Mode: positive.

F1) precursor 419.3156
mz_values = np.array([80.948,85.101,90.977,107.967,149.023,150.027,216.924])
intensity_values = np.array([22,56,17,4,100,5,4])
label = ["","C6H13+","","","C8H5O3+","",""]
Assignment: [M+H]+ of C26H42O4; a weak lead is Diisononyl phthalate, CC(C)CCCCCCOC(=O)c1ccccc1C(=O)OCCCCCCC(C)C or something close to it. Likely class: Benzene and substituted derivatives. RT 5.9 min.
Ranked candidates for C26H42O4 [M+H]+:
- Diisononyl phthalate, CC(C)CCCCCCOC(=O)c1ccccc1C(=O)OCCCCCCC(C)C 0.63
- Bis(3,5,5-trimethylhexyl) phthalate, CC(CCOC(=O)c1ccccc1C(=O)OCCC(C)CC(C)(C)C)CC(C)(C)C 0.04
- something else 0.33

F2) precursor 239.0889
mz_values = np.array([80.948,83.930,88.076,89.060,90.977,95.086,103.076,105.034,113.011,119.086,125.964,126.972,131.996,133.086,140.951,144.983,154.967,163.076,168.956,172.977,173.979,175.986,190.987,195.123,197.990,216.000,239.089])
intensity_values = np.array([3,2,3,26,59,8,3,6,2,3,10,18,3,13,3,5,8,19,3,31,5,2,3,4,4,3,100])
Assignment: Ion formula probably C10H16NaO5+. The call may need more than this one scan. RT 5.9 min.

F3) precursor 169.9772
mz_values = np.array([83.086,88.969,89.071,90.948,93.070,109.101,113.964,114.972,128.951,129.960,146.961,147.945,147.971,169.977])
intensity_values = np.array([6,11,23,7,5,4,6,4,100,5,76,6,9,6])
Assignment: Reads as metal adduct ion. RT 6.0 min.

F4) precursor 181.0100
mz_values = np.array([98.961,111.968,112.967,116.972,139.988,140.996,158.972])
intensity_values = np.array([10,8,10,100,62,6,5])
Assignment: Reads as inorganic or metal-containing ion. RT 5.9 min.

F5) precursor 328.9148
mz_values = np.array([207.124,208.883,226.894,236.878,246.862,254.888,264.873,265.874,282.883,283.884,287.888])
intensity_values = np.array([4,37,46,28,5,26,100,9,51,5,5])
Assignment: Reads as inorganic or metal-containing ion. RT 6.0 min.

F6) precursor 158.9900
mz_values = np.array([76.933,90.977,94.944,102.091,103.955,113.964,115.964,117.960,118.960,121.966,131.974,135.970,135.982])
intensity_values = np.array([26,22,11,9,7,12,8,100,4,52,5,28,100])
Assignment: Reads as inorganic or metal-containing ion. RT 5.9 min.

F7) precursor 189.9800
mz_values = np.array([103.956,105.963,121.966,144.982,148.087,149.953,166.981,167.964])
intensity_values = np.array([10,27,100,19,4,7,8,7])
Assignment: Reads as inorganic or metal-containing ion. RT 5.9 min.

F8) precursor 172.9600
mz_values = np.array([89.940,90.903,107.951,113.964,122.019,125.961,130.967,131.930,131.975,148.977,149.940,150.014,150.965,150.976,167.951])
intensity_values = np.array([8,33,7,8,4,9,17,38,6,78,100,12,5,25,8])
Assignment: Reads as inorganic or metal-containing ion. RT 6.0 min.

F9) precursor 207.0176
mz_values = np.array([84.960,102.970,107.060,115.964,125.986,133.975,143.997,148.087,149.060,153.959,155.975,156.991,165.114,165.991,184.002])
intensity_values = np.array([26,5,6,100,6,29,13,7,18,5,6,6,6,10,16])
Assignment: Reads as inorganic or metal-containing ion. RT 6.0 min.

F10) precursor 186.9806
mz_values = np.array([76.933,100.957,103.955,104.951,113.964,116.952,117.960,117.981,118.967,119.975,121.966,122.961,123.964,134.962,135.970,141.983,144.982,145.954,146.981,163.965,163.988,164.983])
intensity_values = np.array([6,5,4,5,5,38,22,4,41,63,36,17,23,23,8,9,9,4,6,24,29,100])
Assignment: Reads as inorganic or metal-containing ion. RT 6.0 min.

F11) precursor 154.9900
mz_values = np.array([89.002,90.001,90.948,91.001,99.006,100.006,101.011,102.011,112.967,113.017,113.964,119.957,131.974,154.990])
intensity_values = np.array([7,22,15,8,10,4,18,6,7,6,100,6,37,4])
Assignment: Reads as iron adduct ion (FeC4H7N2O+). RT 5.9 min.

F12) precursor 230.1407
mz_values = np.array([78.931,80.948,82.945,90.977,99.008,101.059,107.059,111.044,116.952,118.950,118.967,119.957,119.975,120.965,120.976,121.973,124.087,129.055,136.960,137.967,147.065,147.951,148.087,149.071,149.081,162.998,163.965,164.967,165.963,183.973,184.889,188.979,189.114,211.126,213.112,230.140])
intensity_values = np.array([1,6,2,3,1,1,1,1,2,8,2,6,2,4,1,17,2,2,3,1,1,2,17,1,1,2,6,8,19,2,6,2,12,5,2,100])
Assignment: Ion formula probably C12H16N5+. This scan alone may not settle the call. RT 5.9 min.

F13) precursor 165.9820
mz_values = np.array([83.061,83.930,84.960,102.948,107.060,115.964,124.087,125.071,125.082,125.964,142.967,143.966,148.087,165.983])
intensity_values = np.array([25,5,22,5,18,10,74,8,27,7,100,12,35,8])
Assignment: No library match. Formula: undetermined. RT 5.9 min.

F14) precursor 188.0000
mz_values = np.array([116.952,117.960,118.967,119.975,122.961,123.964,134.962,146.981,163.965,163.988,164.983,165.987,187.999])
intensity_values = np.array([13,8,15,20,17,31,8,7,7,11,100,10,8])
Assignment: Reads as inorganic or metal-containing ion. RT 6.0 min.

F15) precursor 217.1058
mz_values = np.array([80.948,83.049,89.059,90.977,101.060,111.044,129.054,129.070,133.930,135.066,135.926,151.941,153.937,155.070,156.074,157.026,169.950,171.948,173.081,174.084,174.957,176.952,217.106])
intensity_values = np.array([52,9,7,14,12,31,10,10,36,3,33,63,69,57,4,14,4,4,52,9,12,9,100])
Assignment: Ion formula probably C10H17O5+. Much of the strong signal is not assigned to this ion. RT 6.0 min.

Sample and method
Acquired on: Q Exactive
Run type: blank
Study: ONR RatStudy
Keywords: Sleep Deprivation
MassIVE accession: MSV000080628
